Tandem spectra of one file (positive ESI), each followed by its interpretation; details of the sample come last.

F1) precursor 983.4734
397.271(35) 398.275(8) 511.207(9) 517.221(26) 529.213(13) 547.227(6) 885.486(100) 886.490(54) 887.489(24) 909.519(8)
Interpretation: Tentative composition C48H80KO14S2+. Another ion of the same compound would help confirm this. (p = 0.65). Elutes at 5.1 min.

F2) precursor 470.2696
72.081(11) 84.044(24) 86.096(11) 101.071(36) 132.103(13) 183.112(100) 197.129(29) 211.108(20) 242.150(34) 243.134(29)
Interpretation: Likely formula C26H35N3O5 ([M+H]+, ion C26H36N3O5+). This scan alone may not settle the call. (p = 0.71). Elutes at 3.3 min.
Peak formulas, by exact mass: 72.081: C4H10N+; 84.044: C4H6NO+; 86.096: C5H12N+; 101.071: C4H9N2O+; 132.103: C6H14NO2+; 183.112: C9H15N2O2+; 197.129: C10H17N2O2+; 211.108: C10H15N2O3+

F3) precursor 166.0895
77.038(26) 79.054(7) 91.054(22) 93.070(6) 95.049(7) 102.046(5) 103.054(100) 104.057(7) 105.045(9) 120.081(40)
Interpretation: Tentatively Phenylalanine, NC(Cc1ccccc1)C(=O)O or a related isomer (C9H11NO2, [M+H]+). (p = 0.54). Elutes at 0.5 min.
Peak formulas, by exact mass: 77.038: C6H5+; 79.054: C6H7+; 91.054: C7H7+; 93.070: C7H9+; 95.049: C6H7O+; 103.054: C8H7+; 120.081: C8H10N+
Structure candidates for C9H11NO2 [M+H]+, most likely first: Phenylalanine, NC(Cc1ccccc1)C(=O)O: 36%; other: 64%

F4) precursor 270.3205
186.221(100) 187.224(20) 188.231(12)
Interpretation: Tentative composition C18H40N+. (p = 0.79). Elutes at 6.1 min.
Peak formulas, by exact mass: 186.221: C12H28N+

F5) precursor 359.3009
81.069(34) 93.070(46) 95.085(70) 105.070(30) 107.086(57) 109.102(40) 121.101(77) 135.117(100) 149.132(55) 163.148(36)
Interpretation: Tentative composition C24H39O2+. (p = 0.80). Elutes at 6.8 min.
Peak formulas, by exact mass: 81.069: C6H9+; 93.070: C7H9+; 95.085: C7H11+; 105.070: C8H9+; 107.086: C8H11+; 109.102: C8H13+; 121.101: C9H13+; 135.117: C10H15+; 149.132: C11H17+; 163.148: C12H19+

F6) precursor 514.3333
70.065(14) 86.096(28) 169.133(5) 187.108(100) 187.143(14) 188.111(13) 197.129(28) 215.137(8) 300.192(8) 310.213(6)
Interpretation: Tentative composition C24H44N5O7+. (p = 0.67). Elutes at 3.3 min.
Peak formulas, by exact mass: 70.065: C4H8N+; 86.096: C5H12N+; 169.133: C9H17N2O+; 187.108: C8H15N2O3+; 187.143: C9H19N2O2+; 197.129: C10H17N2O2+; 215.137: C10H19N2O3+; 300.192: C14H26N3O4+

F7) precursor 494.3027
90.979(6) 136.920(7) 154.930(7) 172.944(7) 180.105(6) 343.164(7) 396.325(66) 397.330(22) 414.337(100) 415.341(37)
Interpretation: Likely formula C27H43NO5S ([M+H]+, ion C27H44NO5S+). (p = 0.78). Elutes at 4.2 min.
Peak formulas, by exact mass: 180.105: C7H18NO2S+; 396.325: C27H42NO+; 414.337: C27H44NO2+

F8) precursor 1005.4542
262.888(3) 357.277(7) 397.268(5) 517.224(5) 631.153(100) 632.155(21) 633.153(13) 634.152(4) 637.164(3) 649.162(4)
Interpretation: Tentative composition C48H79KNaO14S2+. Another ion of the same compound would help confirm this. (p = 0.73). Elutes at 5.2 min.

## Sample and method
Organism or sample type: Homo sapiens
MS platform: maXis
Preparation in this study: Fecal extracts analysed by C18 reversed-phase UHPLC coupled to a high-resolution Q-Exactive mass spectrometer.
Clinical group: Crohn's disease
Material: feces
Study: IBD Severity Part 2 Human Samples
MassIVE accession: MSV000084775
